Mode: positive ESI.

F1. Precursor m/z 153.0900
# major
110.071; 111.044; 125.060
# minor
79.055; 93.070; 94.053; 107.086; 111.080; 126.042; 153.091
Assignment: C9H13O2+; most likely C9H12O2 as [M+H]+. No structure assigned. RT = 0.1 min

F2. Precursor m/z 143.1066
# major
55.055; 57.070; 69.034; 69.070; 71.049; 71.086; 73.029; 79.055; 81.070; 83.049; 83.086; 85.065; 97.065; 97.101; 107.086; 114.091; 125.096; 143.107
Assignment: C8H15O2+; most likely C8H14O2 as [M+H]+. No structure assigned. RT = 0.1 min.
Structure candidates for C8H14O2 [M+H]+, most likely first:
- CCCC1CCCC(=O)O1: 10%
- not listed: 90%
Fragment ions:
- 143.107 C8H15O2+ (precursor)
- 107.086 C8H11+
- 97.101 C7H13+
- 97.065 C6H9O+
- 85.065 C5H9O+
- 83.086 C6H11+
- 83.049 C5H7O+
- 81.070 C6H9+
- 79.055 C6H7+
- 73.029 C3H5O2+
- 71.086 C5H11+
- 71.049 C4H7O+
- 69.070 C5H9+
- 69.034 C4H5O+
- 57.070 C4H9+
- 55.055 C4H7+

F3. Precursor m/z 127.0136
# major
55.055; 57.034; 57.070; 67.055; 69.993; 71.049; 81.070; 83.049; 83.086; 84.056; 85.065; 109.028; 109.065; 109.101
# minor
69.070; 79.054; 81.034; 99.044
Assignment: No annotation. RT = 0.1 min

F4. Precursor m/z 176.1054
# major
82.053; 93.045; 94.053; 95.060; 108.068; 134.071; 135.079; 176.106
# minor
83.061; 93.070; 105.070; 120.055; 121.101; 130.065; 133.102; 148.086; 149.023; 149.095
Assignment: Low-mass fragments fit 148.086 C8H10N3+, 134.071 C7H8N3+, 130.065 C9H8N+. RT = 0.1 min

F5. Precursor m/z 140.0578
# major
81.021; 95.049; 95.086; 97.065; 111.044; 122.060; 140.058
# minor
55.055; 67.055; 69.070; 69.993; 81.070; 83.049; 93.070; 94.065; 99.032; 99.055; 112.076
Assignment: Low-mass fragments fit 99.055 C4H7N2O+, 94.065 C6H8N+, 83.049 C5H7O+, 67.055 C5H7+. RT = 0.2 min

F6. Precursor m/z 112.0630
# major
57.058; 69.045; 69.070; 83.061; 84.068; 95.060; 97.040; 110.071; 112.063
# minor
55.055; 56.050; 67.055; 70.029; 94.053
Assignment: Losses from the precursor: CO to 84.068. Low-mass fragments fit 97.040 C4H5N2O+, 95.060 C5H7N2+, 83.061 C4H7N2+, 69.045 C3H5N2+, 56.050 C3H6N+, 55.055 C4H7+. RT = 0.3 min

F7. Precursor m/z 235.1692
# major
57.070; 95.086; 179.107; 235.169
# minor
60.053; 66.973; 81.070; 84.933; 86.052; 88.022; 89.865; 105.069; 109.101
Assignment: Likely 3,5-Ditert-butyl-4-hydroxybenzaldehyde, CC(C)(C)c1cc(C=O)cc(C(C)(C)C)c1O or a close isomer (C15H22O2, [M+H]+). RT = 0.3 min.
Structure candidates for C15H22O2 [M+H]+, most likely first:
- 3,5-Ditert-butyl-4-hydroxybenzaldehyde, CC(C)(C)c1cc(C=O)cc(C(C)(C)C)c1O: 49%
- 3,5-Di-tert-butylsalicylaldehyde, CC(C)(C)c1cc(C=O)c(O)c(C(C)(C)C)c1: 9%
- not listed: 42%
Fragment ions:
- 235.169 C15H23O2+ (precursor)
- 179.107 C11H15O2+
- 109.101 C8H13+
- 105.069 C8H9+
- 95.086 C7H11+
- 81.070 C6H9+
- 57.070 C4H9+

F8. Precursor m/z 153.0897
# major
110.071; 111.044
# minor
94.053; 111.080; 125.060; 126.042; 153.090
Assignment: C9H13O2+; most likely C9H12O2 as [M+H]+. No structure assigned. RT = 0.4 min

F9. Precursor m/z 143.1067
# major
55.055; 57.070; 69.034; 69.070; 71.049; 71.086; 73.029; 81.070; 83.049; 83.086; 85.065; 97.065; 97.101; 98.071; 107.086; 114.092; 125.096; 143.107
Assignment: C8H15O2+; most likely C8H14O2 as [M+H]+. No structure assigned. RT = 0.4 min.
Structure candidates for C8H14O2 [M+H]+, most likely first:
- CCCC1CCCC(=O)O1: 10%
- not listed: 90%
Fragment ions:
- 143.107 C8H15O2+ (precursor)
- 107.086 C8H11+
- 97.101 C7H13+
- 97.065 C6H9O+
- 85.065 C5H9O+
- 83.086 C6H11+
- 83.049 C5H7O+
- 81.070 C6H9+
- 73.029 C3H5O2+
- 71.086 C5H11+
- 71.049 C4H7O+
- 69.070 C5H9+
- 69.034 C4H5O+
- 57.070 C4H9+
- 55.055 C4H7+

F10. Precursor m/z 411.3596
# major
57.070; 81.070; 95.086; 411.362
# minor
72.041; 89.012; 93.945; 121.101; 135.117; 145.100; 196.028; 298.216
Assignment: Ion formula probably C29H47O+. A better scan would help confirm this. RT = 0.4 min.
Fragment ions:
- 411.362 C29H47O+ (precursor)
- 135.117 C10H15+
- 95.086 C7H11+
- 81.070 C6H9+
- 57.070 C4H9+

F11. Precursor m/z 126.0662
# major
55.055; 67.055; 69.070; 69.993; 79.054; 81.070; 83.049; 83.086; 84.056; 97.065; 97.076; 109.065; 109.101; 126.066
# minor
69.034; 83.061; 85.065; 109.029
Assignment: Ion formula C5H8N3O+; adduct and structure open. A better scan would help confirm this. RT = 0.5 min

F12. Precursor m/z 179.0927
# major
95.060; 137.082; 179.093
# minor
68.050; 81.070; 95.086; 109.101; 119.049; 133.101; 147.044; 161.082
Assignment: C8H11N4O+; most likely C8H10N4O as [M+H]+. No structure assigned. RT = 0.5 min.
Fragment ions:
- 179.093 C8H11N4O+ (precursor)
- 161.082 C8H9N4+
- 137.082 C6H9N4+
- 95.060 C5H7N2+
- 81.070 C6H9+
- 68.050 C4H6N+

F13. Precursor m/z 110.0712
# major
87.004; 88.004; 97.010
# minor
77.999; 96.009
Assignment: Ion formula C5H8N3+; adduct and structure open. A better scan would help confirm this. Some main peaks are unassigned, so the spectrum may be mixed. RT = 0.5 min

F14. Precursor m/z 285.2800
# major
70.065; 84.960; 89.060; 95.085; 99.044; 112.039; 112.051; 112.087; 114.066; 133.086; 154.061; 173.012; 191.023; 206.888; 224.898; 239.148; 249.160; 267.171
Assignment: Low-mass fragments fit 89.060 C4H9O2+, 70.065 C4H8N+. RT = 0.5 min

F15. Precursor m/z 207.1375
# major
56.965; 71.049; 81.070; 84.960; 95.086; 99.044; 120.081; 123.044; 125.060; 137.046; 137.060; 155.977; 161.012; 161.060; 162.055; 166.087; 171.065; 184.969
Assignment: Low-mass fragments fit 99.044 C5H7O2+, 95.086 C7H11+, 81.070 C6H9+, 71.049 C4H7O+. RT = 0.5 min

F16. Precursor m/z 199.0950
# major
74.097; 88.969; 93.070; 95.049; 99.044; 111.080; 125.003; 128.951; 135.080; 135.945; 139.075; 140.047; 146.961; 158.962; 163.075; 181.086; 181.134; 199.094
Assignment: Losses from the precursor: H2O to 181.086. Low-mass fragments fit 93.070 C7H9+. RT = 0.5 min

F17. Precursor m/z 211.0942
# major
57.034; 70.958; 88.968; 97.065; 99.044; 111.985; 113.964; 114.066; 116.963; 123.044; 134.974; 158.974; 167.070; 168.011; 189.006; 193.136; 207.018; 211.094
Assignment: Ion formula probably C9H16NaO4+. Another ion of the same compound would help confirm this. RT = 0.5 min

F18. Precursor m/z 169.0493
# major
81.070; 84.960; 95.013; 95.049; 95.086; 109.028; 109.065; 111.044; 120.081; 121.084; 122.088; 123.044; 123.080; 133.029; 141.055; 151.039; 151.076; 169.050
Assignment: Losses from the precursor: H2O to 151.039, CO to 141.055, CH2O2 to 123.044, C2H4O2 to 109.028. Low-mass fragments fit 123.044 C7H7O2+, 95.013 C5H3O2+, 81.070 C6H9+. RT = 0.6 min

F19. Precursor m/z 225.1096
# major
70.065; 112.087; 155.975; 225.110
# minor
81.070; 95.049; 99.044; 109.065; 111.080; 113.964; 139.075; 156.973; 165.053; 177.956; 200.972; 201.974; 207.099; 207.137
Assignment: Losses from the precursor: H2O to 207.099. Low-mass fragments fit 99.044 C5H7O2+, 81.070 C6H9+, 70.065 C4H8N+. RT = 0.6 min

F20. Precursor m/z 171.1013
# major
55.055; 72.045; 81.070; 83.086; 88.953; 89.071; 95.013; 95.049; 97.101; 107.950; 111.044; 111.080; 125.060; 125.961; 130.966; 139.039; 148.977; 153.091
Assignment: C9H15O3+; most likely C9H14O3 as [M+H]+. No structure assigned. RT = 0.6 min

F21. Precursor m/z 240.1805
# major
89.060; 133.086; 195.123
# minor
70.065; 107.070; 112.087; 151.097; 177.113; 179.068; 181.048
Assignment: [M+NH4]+ of C10H22O5, probably 3,6,9,12-Tetraoxatetradecan-1-ol, CCOCCOCCOCCOCCO. Class: Organooxygen compounds. RT = 0.6 min.
Structure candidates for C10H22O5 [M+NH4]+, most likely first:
- 3,6,9,12-Tetraoxatetradecan-1-ol, CCOCCOCCOCCOCCO: 72%
- not listed: 28%
Fragment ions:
- 195.123 C8H19O5+
- 177.113 C8H17O4+
- 151.097 C6H15O4+
- 107.070 C4H11O3+
- 89.060 C4H9O2+

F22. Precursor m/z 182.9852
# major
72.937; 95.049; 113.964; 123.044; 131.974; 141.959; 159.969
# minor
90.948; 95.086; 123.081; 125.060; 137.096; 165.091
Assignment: Probably not a sample metabolite as such: iron adduct ion, FeC5H7N2O2+. A better scan would help confirm this. RT = 0.6 min

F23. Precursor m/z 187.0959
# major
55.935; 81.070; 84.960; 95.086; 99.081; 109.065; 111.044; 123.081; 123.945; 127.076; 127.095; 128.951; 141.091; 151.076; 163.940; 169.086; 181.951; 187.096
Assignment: Losses from the precursor: H2O to 169.086, 2 H2O to 151.076, CH2O2 to 141.091, C2H4O2 to 127.076. Low-mass fragments fit 127.076 C7H11O2+, 111.044 C6H7O2+, 95.086 C7H11+, 81.070 C6H9+. RT = 0.6 min

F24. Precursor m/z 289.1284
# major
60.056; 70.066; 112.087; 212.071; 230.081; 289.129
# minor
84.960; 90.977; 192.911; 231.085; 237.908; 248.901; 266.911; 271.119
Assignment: Formula candidates: C14H17N4O3+ 0.59. The first would be C14H16N4O3 as [M+H]+. If C14H17N4O3+: fragments: 271.119 C14H15N4O2+, 230.081 C13H12NO3+, 212.071 C13H10NO2+, 112.087 C5H10N3+, 70.066 C4H8N+. RT = 0.6 min

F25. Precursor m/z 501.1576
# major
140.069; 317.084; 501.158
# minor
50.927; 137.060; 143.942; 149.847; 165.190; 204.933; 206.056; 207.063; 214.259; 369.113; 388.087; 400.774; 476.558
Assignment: [M+Na]+ of C20H30O13; a weak lead is Kelampayoside A, COc1cc(OC2OC(COC3OCC(O)(CO)C3O)C(O)C(O)C2O)cc(OC)c1OC or something close to it. A better scan would help confirm this. RT = 0.6 min.
Structure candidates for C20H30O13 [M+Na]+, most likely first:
- Kelampayoside A, COc1cc(OC2OC(COC3OCC(O)(CO)C3O)C(O)C(O)C2O)cc(OC)c1OC: 13%
- COc1cc(OC2OC(COC3OCC(O)C(O)C3O)C(O)C(O)C2O)cc(OC)c1OC: 4%
- not listed: 83%
Fragment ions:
- 501.158 C20H30NaO13+ (precursor)
- 317.084 C11H18NaO9+
- 207.063 C9H12NaO4+
- 206.056 C9H11NaO4+•
- 137.060 C8H9O2+

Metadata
Sample origin: Homo sapiens
Instrument: Q Exactive
Preparation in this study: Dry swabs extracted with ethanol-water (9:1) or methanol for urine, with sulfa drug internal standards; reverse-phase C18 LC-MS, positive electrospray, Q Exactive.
Material: vagina
Extract: ethanol-water (9:1)
Clinical group: healthy
Method: C18 positive ESI, Q Exactive
Study: Amerindians UrbanizationGradient
MassIVE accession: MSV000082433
